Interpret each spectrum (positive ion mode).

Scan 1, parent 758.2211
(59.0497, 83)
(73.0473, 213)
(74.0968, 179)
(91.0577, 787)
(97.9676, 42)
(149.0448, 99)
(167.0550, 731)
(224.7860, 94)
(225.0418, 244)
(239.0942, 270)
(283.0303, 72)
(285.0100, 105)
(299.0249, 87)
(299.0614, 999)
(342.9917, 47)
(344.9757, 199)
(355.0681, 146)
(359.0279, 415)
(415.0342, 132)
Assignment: Reads as siloxane background ion. RT = 7.1 min

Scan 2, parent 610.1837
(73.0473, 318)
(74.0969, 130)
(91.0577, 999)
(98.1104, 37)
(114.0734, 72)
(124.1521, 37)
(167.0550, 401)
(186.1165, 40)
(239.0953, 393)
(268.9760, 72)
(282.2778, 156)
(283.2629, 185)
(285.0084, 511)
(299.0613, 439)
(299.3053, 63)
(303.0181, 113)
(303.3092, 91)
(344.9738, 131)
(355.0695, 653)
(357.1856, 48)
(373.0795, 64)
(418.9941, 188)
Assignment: Reads as siloxane background ion. RT = 7.1 min

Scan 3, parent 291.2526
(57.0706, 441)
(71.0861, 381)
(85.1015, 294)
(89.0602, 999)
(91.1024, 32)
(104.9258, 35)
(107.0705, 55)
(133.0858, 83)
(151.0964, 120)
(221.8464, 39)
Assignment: Tentatively 2-[2-(2-decoxyethoxy)ethoxy]ethanol, CCCCCCCCCCOCCOCCOCCO or a related isomer (C16H34O4, [M+H]+). Likely class: Organooxygen compounds. RT = 7.1 min.
Possible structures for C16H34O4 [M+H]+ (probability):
2-[2-(2-decoxyethoxy)ethoxy]ethanol, CCCCCCCCCCOCCOCCOCCO: 0.54
2-[2-(2-decan-2-yloxyethoxy)ethoxy]ethanol, CCCCCCCCC(C)OCCOCCOCCO: 0.04
something else: 0.42
Peak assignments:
57.0706: C4H9+
71.0861: C5H11+
85.1015: C6H13+
107.0705: C4H11O3+
151.0964: C6H15O4+

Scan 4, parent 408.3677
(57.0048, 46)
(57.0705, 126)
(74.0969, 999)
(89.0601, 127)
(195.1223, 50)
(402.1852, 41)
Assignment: Ion formula probably C22H50NO5+. This spectrum alone may not be enough to confirm it. RT = 7.1 min.
Peak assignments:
57.0705: C4H9+
195.1223: C8H19O5+

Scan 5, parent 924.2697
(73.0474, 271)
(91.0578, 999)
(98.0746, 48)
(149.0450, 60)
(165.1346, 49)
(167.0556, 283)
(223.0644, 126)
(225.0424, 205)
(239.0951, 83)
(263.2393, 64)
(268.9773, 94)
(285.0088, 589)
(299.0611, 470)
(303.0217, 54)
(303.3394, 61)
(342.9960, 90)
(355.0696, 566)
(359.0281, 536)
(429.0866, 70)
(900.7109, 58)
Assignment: Reads as siloxane background ion. RT = 7.2 min

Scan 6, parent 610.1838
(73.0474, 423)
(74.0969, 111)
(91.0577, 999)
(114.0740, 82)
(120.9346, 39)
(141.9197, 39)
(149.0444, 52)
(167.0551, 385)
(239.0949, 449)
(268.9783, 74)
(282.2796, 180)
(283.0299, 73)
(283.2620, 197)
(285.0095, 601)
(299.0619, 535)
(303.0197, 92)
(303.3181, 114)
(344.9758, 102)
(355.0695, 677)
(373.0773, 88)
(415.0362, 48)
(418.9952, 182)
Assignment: Reads as siloxane background ion. RT = 7.2 min

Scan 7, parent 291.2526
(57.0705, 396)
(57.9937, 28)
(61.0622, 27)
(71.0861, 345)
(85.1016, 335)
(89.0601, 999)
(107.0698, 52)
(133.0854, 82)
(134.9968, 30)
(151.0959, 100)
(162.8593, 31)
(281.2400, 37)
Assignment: Tentatively 2-[2-(2-decoxyethoxy)ethoxy]ethanol, CCCCCCCCCCOCCOCCOCCO or a related isomer (C16H34O4, [M+H]+). Likely class: Organooxygen compounds. RT = 7.2 min.
Possible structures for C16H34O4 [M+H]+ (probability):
2-[2-(2-decoxyethoxy)ethoxy]ethanol, CCCCCCCCCCOCCOCCOCCO: 0.53
2-[2-(2-decan-2-yloxyethoxy)ethoxy]ethanol, CCCCCCCCC(C)OCCOCCOCCO: 0.04
something else: 0.43
Peak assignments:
57.0705: C4H9+
71.0861: C5H11+
85.1016: C6H13+
107.0698: C4H11O3+
151.0959: C6H15O4+

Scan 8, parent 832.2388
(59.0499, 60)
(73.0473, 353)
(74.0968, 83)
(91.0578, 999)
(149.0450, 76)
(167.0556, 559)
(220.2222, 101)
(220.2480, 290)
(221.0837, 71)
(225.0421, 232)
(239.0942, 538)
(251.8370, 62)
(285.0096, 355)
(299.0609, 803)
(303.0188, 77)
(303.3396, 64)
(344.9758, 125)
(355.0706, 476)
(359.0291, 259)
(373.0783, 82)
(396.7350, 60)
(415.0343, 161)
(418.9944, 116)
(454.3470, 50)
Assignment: Reads as siloxane background ion. RT = 7.2 min

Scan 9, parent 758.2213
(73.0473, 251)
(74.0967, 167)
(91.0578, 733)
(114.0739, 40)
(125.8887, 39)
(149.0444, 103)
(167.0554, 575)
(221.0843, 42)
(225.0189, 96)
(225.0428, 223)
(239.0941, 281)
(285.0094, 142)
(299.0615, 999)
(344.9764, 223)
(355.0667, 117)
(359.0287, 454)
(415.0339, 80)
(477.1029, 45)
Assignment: Reads as siloxane background ion. RT = 7.3 min

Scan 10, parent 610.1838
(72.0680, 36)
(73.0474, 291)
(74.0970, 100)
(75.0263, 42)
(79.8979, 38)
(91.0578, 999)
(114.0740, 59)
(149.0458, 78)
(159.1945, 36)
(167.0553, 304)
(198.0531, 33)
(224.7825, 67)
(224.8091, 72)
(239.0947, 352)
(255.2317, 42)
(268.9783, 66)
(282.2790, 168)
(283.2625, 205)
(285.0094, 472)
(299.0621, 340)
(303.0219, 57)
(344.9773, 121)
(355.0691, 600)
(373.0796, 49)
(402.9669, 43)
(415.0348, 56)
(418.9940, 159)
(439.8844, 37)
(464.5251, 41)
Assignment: Reads as siloxane background ion. RT = 7.3 min

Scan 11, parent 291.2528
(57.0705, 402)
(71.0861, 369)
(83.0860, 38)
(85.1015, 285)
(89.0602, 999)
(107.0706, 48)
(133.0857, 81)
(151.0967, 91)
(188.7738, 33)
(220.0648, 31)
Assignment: Tentatively 2-[2-(2-decoxyethoxy)ethoxy]ethanol, CCCCCCCCCCOCCOCCOCCO or a related isomer (C16H34O4, [M+H]+). Likely class: Organooxygen compounds. RT = 7.3 min.
Possible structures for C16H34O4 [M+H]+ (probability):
2-[2-(2-decoxyethoxy)ethoxy]ethanol, CCCCCCCCCCOCCOCCOCCO: 0.54
2-[2-(2-decan-2-yloxyethoxy)ethoxy]ethanol, CCCCCCCCC(C)OCCOCCOCCO: 0.04
something else: 0.42
Peak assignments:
57.0705: C4H9+
71.0861: C5H11+
85.1015: C6H13+
107.0706: C4H11O3+
151.0967: C6H15O4+

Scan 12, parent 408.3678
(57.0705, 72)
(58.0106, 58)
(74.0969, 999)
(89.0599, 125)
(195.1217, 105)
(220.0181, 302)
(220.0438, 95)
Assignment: Ion formula probably C22H50NO5+. This spectrum alone may not be enough to confirm it. RT = 7.3 min.
Peak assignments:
57.0705: C4H9+

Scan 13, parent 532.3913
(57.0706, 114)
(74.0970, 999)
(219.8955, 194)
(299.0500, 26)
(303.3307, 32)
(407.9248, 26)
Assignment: Small ions: 74.0970 C4H12N+, 57.0706 C4H9+. RT = 7.3 min

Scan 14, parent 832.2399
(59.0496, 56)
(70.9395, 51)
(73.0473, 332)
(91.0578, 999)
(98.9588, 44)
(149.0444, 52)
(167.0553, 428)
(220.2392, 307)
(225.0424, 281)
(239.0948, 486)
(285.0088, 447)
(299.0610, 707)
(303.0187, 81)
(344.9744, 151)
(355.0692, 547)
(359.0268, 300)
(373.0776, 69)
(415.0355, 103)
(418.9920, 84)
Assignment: Reads as siloxane background ion. RT = 7.3 min

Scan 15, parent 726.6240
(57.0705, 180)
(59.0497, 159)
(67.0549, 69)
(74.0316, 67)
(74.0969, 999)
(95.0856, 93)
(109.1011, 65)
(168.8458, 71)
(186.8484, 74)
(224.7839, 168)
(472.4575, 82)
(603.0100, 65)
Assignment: Tentative formulas, best first: C43H84NO7+ (score 0.74, explains 60%). If right, neutral C43H83NO7, [M+H]+. If C43H84NO7+: main product ions: 109.1011 C8H13+, 95.0856 C7H11+, 74.0969 C4H12N+, 67.0549 C5H7+, 59.0497 C3H7O+, 57.0705 C4H9+. RT = 7.3 min

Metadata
Instrument: Q Exactive HF
Run type: blank
Method: Q Exactive HF
Study: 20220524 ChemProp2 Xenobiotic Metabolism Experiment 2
